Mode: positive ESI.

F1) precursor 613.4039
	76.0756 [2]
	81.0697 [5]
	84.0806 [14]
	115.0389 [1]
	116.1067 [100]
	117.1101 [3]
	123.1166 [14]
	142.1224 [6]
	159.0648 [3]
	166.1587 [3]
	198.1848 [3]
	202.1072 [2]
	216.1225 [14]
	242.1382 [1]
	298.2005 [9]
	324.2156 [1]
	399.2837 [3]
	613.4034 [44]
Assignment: Best ion formula, uncertain: C32H57N2O9+. (p = 0.78). Observed at 189 s.

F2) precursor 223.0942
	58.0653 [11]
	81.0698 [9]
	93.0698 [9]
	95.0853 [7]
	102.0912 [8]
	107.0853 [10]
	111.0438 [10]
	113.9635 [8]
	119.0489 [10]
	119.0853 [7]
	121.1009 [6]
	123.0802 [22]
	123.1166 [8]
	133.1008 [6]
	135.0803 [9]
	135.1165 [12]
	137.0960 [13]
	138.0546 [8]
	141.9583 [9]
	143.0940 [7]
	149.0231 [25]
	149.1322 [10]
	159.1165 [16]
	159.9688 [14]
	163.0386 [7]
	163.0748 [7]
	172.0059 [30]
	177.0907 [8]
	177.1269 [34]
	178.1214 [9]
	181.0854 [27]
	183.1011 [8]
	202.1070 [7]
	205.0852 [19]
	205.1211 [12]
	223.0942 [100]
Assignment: Best ion formula, uncertain: C10H16NaO4+. This scan alone may not settle the call. Observed at 189 s.

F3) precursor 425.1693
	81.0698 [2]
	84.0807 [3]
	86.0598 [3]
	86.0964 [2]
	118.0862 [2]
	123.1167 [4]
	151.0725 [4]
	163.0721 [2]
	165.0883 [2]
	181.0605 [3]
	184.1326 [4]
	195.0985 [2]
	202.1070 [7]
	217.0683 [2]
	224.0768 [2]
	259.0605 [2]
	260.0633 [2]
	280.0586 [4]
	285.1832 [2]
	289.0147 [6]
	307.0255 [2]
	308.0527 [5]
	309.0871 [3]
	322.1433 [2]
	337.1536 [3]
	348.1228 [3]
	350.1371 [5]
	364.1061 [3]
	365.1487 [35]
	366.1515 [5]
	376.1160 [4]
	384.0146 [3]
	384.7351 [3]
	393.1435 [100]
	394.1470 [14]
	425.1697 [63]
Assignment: Precursor loses CH4O to 393.1435, C2H4O2 to 365.1487. Likely formula C23H24N2O6 ([M+H]+, ion C23H25N2O6+). (p = 0.84). Observed at 190 s.

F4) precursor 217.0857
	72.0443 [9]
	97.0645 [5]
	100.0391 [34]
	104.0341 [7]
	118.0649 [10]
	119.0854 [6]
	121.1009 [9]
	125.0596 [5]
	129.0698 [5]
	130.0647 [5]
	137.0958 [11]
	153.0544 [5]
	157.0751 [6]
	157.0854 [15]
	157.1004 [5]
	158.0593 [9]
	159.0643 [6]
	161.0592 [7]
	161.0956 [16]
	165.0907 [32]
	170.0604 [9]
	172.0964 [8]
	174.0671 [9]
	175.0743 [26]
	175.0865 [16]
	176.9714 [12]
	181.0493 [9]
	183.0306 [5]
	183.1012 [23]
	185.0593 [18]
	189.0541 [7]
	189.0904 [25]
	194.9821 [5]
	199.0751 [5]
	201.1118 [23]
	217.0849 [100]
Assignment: Precursor loses CO to 189.0904, C2H4 to 189.0541, CH4O to 185.0593, C2H2O to 175.0743. Main product ions: 189.0904 C12H13O2+, 175.0743 C11H11O2+. Best ion formula, uncertain: C13H13O3+. Observed at 190 s.

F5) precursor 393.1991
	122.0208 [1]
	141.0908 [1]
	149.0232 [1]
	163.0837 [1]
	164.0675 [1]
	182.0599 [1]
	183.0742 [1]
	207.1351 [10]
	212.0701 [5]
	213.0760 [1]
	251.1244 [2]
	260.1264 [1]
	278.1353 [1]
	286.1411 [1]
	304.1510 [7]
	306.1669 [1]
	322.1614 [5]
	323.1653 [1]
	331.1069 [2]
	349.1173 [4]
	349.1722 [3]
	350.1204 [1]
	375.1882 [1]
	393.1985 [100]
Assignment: Precursor loses H2O to 375.1882. Assigned ions: 322.1614 C15H25NNaO5+, 304.1510 C15H23NNaO4+, 212.0701 C13H10NO2+, 207.1351 C11H20NaO2+. Best ion formula, uncertain: C18H30N2NaO6+. (p = 0.82). Observed at 190 s.

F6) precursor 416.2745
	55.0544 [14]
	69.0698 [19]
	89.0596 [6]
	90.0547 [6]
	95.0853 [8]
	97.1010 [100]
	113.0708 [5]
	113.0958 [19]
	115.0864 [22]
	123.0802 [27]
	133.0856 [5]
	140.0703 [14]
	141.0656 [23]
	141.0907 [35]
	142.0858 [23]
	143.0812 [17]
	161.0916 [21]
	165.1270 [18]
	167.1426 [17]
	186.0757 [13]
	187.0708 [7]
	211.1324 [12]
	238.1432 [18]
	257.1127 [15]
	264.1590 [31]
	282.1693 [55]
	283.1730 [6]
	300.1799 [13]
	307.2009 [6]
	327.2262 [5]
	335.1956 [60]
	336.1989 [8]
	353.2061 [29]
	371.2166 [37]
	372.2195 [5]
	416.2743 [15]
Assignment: Precursor loses C2H7N to 371.2166. Candidate ion formulas, none certain: C20H38N3O6+ 0.54. If right, neutral C20H37N3O6, [M+H]+. If C20H38N3O6+: peaks explained: 335.1956 C18H27N2O4+, 97.1010 C7H13+. Observed at 191 s.

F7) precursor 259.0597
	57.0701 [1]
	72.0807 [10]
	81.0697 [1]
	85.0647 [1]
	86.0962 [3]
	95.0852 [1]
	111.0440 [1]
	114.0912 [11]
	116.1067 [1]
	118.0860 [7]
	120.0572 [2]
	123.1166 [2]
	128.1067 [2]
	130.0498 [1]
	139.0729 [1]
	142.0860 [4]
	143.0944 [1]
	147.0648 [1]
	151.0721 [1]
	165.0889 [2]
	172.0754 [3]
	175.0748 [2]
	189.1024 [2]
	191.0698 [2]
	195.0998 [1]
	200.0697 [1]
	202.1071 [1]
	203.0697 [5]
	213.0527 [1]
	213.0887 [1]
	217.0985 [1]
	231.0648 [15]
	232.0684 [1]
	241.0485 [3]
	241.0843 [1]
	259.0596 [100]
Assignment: Precursor loses H2O to 241.0485, CO to 231.0648. Small ions: 142.0860 C7H12NO2+, 130.0498 C5H8NO3+, 118.0860 C5H12NO2+, 114.0912 C6H12NO+, 72.0807 C4H10N+. Observed at 192 s.

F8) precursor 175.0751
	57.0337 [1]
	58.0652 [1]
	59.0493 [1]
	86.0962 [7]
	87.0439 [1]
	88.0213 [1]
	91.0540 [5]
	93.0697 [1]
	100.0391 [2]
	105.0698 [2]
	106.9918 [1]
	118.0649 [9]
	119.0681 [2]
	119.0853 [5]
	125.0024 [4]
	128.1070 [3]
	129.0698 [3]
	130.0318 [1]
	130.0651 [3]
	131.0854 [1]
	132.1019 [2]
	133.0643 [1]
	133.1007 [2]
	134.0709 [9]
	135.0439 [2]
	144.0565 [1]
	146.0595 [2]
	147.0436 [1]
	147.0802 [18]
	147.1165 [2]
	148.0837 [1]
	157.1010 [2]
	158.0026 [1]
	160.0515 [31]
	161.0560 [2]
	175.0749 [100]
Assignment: Precursor loses CO to 147.0802. Small ions: 134.0709 C7H8N3+, 119.0853 C9H11+, 118.0649 C8H8N+, 91.0540 C7H7+, 86.0962 C5H12N+. Possible markers: 91.0540 (benzyl or tropylium), 86.0962 (leucine or isoleucine immonium). Observed at 193 s.

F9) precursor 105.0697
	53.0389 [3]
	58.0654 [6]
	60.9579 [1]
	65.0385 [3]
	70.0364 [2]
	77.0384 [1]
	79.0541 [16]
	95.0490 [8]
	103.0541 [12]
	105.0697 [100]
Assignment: Fragment formulas: 79.0541 C6H7+, 65.0385 C5H5+, 53.0389 C4H5+. The ion is C8H9+. Observed at 193 s.

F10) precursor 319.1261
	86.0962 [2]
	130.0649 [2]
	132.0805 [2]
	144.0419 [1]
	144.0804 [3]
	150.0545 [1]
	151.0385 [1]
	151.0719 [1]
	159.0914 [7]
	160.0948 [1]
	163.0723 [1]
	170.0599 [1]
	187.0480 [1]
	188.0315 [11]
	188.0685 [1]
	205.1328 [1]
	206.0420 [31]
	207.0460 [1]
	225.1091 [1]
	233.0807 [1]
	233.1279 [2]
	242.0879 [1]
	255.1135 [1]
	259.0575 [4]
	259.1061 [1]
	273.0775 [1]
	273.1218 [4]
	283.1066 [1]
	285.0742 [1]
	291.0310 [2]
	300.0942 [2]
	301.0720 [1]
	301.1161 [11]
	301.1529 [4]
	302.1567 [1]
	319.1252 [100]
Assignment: Precursor loses H2O to 301.1161, CH2O2 to 273.1218. Likely formula C14H20N2O5 ([M+Na]+, ion C14H20N2NaO5+). This scan alone may not settle the call. (p = 0.72). Observed at 194 s.

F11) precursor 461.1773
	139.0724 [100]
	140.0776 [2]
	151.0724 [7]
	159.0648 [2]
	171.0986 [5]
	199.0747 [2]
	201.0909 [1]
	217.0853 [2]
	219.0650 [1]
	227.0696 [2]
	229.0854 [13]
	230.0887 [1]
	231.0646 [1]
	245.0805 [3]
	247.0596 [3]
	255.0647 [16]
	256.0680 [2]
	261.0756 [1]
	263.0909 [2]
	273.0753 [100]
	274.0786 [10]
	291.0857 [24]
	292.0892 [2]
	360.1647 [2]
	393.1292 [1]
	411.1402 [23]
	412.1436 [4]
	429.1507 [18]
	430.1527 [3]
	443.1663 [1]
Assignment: Precursor loses CH4O to 429.1507. Observed at 194 s.

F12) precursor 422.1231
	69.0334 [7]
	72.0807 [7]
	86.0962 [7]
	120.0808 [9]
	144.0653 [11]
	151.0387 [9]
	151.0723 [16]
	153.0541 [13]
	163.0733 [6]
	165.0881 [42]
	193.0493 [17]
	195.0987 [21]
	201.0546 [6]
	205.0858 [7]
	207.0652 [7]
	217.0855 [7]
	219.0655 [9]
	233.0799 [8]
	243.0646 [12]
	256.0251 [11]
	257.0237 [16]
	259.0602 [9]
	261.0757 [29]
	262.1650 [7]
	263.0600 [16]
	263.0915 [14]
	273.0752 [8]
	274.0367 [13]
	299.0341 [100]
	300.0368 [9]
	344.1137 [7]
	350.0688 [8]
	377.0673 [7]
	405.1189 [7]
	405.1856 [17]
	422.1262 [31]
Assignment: Small ions: 153.0541 C8H9O3+, 144.0653 C6H10NO3+, 120.0808 C8H10N+, 86.0962 C5H12N+, 69.0334 C4H5O+. Observed at 196 s.

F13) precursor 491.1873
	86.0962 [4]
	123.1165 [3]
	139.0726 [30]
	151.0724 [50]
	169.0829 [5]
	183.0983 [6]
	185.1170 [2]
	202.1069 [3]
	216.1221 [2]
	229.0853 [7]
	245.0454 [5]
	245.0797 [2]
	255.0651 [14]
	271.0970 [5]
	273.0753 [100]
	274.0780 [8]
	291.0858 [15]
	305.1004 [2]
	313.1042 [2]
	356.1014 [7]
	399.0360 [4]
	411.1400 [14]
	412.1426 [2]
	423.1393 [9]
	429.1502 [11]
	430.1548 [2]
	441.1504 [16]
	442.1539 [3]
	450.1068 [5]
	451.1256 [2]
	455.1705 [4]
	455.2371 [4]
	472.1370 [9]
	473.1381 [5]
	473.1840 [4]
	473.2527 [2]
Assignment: Likely formula C23H32O10 ([M+Na]+, ion C23H32NaO10+). This scan alone may not settle the call. (p = 0.90). Observed at 197 s.

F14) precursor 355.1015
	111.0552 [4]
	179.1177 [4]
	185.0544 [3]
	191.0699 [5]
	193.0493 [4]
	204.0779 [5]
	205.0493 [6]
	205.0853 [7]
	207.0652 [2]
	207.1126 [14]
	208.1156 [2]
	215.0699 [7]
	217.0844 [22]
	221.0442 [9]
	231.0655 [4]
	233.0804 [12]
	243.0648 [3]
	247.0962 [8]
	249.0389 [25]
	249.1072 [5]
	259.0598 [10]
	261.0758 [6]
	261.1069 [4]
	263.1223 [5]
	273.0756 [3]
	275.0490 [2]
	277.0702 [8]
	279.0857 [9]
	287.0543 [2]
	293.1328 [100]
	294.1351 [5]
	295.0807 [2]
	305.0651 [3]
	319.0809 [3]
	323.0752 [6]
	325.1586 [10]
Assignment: Fragments: 259.0598 C14H11O5+, 249.0389 C12H9O6+, 233.0804 C13H13O4+, 221.0442 C11H9O5+. Likely formula C16H18O9 ([M+H]+, ion C16H19O9+). Some main peaks are unassigned, so the spectrum may be mixed. Observed at 198 s.

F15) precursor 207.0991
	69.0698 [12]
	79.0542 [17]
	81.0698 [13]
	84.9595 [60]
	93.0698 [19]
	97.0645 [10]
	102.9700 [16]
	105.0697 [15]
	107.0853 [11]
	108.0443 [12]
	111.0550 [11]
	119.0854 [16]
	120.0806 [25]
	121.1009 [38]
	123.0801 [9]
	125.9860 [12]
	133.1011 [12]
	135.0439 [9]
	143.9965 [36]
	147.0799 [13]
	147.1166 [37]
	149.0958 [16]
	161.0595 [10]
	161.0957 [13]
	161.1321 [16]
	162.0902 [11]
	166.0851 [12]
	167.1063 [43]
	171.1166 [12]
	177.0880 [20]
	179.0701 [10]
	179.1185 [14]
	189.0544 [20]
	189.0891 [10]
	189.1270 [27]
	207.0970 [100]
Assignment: Precursor loses H2O to 189.0891, CH2O to 177.0880. Small ions: 121.1009 C9H13+, 93.0698 C7H9+, 81.0698 C6H9+, 79.0542 C6H7+, 69.0698 C5H9+. Observed at 199 s.

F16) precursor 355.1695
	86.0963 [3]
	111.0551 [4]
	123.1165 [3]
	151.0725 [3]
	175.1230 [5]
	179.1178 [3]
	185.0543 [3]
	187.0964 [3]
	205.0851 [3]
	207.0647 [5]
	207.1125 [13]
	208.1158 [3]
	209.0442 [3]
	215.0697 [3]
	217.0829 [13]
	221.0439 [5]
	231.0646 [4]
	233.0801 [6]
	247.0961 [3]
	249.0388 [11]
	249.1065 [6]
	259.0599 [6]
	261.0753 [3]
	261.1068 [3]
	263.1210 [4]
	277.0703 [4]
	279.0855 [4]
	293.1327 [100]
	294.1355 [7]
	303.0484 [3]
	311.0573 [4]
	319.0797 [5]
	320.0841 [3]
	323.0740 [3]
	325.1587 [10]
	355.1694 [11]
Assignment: Best ion formula, uncertain: C12H24N6NaO5+. (p = 0.67). Observed at 200 s.
Structure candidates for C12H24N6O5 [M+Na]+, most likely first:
- COCN(COC)c1nc(NCO)nc(N(COC)COC)n1: 0.20
- COCNc1nc(N(CO)COC)nc(N(COC)COC)n1: 0.15
- none of these: 0.65

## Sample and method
Organism or sample type: Alternaria
MS platform: Q Exactive
Time: 3 weeks
Material: fungal culture extract
Method: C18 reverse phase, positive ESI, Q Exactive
Extract: ethyl acetate
Data set: Chemical and Genetic Fungal Diversity
